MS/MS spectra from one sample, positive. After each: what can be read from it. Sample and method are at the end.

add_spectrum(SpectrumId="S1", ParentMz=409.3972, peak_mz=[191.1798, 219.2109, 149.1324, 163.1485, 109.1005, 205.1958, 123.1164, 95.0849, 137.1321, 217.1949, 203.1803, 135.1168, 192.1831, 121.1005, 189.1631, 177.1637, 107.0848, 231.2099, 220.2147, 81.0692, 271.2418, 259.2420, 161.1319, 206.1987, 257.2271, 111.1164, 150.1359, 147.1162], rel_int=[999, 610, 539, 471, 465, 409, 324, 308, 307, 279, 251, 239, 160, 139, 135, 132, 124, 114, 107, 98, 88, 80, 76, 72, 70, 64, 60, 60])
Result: Fragments with one fitting formula: 163.1485 C12H19+, 111.1164 C8H15+. RT = 19.4 min

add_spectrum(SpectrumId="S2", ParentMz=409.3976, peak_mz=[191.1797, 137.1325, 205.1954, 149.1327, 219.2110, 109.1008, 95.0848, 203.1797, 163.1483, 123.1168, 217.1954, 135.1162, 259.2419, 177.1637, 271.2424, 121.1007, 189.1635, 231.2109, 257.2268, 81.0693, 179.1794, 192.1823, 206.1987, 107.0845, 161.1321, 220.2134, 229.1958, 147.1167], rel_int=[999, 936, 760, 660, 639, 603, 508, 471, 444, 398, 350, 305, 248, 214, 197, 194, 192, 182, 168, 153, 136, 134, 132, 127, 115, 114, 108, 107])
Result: Fragments with one fitting formula: 163.1483 C12H19+, 149.1327 C11H17+. RT = 19.2 min

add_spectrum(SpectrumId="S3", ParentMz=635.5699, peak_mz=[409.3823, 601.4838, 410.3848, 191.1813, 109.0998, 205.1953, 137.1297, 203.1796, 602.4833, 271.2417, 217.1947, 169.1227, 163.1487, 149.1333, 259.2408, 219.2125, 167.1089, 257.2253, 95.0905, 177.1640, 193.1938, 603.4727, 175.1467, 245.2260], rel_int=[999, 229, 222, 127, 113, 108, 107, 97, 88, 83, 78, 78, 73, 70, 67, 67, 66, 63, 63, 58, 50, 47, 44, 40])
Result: Fragments with one fitting formula: 163.1487 C12H19+, 149.1333 C11H17+. RT = 19.2 min

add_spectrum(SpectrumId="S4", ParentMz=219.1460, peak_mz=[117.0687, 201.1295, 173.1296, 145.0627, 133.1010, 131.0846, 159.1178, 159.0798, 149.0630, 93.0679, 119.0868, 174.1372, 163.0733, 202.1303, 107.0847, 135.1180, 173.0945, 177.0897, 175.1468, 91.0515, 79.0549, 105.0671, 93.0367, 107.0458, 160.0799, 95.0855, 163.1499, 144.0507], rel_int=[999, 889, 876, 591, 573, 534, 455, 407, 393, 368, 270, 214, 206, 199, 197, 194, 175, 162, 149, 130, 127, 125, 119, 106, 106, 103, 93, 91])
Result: Fragments with one fitting formula: 135.1180 C10H15+, 79.0549 C6H7+. RT = 19.4 min

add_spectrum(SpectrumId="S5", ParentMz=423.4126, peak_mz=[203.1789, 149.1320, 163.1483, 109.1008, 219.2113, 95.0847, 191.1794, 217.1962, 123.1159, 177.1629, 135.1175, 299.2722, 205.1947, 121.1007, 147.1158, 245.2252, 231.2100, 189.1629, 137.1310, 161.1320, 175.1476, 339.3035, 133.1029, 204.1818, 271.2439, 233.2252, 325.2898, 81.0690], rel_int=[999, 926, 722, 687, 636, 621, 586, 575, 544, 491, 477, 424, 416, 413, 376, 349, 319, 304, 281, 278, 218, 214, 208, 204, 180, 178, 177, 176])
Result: Fragments with one fitting formula: 163.1483 C12H19+, 135.1175 C10H15+. RT = 19.2 min

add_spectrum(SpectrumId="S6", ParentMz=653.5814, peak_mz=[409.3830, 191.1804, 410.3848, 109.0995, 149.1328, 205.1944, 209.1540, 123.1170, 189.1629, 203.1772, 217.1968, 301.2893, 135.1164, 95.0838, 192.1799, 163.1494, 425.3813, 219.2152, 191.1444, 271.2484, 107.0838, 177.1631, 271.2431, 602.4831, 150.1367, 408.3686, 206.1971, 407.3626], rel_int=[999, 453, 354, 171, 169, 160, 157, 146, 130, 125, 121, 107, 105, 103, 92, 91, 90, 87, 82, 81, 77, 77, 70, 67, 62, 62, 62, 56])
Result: Fragments with one fitting formula: 163.1494 C12H19+, 149.1328 C11H17+. RT = 19.3 min

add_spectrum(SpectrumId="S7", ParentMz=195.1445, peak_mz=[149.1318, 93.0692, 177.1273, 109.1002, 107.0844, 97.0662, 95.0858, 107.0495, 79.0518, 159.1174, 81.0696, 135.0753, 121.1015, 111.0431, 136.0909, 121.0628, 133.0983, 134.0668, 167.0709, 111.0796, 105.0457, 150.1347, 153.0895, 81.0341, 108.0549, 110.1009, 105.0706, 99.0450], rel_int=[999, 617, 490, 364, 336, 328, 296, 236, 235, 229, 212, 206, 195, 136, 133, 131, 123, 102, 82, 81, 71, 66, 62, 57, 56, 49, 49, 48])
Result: No annotation. RT = 19.4 min

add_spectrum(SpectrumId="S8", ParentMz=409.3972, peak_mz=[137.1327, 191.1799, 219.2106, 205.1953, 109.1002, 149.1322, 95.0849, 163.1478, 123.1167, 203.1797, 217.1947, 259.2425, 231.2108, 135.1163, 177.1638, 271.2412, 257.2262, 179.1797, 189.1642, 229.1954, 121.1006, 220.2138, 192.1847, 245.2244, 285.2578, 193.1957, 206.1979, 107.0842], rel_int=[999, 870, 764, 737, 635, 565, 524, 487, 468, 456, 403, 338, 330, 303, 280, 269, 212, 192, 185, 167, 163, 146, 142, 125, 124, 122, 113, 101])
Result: Fragments with one fitting formula: 137.1327 C10H17+. RT = 19.5 min

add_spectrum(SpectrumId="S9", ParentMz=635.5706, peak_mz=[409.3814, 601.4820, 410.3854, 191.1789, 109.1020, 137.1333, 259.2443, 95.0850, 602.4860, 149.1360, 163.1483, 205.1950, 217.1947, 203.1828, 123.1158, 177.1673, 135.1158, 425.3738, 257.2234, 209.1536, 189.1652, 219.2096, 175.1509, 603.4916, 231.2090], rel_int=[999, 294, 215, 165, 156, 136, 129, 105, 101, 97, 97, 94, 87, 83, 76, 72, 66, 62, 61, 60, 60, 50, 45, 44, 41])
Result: Fragments with one fitting formula: 137.1333 C10H17+, 109.1020 C8H13+. Formula candidates: C44H75O2+ (76% of fragment height). RT = 19.3 min

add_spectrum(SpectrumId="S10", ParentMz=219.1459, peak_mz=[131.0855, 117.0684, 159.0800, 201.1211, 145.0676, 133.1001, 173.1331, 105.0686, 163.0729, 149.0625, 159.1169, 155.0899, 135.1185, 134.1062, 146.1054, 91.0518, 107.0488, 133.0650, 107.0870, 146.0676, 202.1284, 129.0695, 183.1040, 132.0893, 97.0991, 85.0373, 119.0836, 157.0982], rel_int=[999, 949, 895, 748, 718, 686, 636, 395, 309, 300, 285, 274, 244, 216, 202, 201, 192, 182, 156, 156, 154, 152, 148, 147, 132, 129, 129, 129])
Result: Fragments with one fitting formula: 107.0870 C8H11+, 97.0991 C7H13+. RT = 19.3 min

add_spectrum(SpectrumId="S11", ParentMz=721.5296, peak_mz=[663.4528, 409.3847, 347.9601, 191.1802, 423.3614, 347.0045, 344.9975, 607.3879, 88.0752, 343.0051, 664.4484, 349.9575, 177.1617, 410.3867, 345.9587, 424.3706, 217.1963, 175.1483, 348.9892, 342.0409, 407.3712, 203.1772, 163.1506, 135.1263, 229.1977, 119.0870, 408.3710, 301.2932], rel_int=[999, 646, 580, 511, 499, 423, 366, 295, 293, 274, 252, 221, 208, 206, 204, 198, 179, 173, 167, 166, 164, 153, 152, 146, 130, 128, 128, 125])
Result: Fragments with one fitting formula: 88.0752 C4H10NO+. RT = 19.3 min

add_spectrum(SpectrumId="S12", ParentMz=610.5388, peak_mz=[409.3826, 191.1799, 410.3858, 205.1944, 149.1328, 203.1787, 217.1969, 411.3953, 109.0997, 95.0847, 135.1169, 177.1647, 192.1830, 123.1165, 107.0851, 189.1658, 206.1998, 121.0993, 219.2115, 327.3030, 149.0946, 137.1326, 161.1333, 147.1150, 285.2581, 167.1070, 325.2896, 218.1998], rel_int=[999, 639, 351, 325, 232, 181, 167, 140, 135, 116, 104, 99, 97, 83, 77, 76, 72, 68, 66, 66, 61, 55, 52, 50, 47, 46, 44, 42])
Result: Composition C37H72NO5+; not identified further. This scan alone may not settle the call. Confidence 0.97. RT = 19.3 min.
Fragment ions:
- 327.3030 C24H39+
- 325.2896 C24H37+
- 285.2581 C21H33+
- 219.2115 C16H27+
- 217.1969 C16H25+
- 205.1944 C15H25+
- 203.1787 C15H23+
- 191.1799 C14H23+
- 177.1647 C13H21+
- 167.1070 C10H15O2+
- 161.1333 C12H17+
- 149.1328 C11H17+
- 149.0946 C10H13O+
- 147.1150 C11H15+
- 137.1326 C10H17+
- 135.1169 C10H15+
- 123.1165 C9H15+
- 109.0997 C8H13+
- 107.0851 C8H11+
- 95.0847 C7H11+

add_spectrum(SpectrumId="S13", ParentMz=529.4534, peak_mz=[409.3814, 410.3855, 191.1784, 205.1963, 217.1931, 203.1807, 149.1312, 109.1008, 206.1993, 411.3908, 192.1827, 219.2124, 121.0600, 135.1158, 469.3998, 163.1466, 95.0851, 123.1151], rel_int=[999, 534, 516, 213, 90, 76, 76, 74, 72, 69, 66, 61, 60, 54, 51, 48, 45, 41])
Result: Formula candidates: C30H61N2O5+ (92% of fragment height). RT = 19.2 min

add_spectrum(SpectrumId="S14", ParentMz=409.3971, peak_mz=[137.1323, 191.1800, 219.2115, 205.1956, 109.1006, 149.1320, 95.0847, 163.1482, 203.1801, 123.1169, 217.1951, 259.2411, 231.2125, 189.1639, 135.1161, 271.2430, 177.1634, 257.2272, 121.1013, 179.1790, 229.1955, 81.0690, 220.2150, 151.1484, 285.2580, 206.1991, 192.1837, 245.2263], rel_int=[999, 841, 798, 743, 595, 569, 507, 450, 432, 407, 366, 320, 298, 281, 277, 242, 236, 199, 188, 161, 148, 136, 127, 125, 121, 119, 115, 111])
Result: Fragments with one fitting formula: 151.1484 C11H19+. RT = 19.5 min

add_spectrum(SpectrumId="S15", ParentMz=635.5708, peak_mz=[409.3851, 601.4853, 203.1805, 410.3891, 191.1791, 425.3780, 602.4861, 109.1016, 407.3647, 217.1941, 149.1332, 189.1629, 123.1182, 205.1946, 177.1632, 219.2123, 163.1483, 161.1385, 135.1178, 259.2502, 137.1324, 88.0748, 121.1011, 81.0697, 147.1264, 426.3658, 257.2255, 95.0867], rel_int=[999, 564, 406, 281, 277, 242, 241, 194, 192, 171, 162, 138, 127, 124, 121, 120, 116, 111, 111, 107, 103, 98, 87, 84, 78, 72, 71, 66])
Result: Fragments with one fitting formula: 161.1385 C6H17N4O+, 149.1332 C11H17+, 135.1178 C10H15+, 123.1182 C9H15+, 109.1016 C8H13+, 95.0867 C7H11+, 88.0748 C4H10NO+. RT = 19.3 min

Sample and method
Source given for the study: eudicotyledons
Acquired on: Maxis II q-TOF
Study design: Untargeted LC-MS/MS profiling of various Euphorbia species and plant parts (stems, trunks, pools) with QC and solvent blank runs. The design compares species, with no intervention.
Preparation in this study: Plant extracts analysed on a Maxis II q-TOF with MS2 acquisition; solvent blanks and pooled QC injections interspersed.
Title: Various plant parts
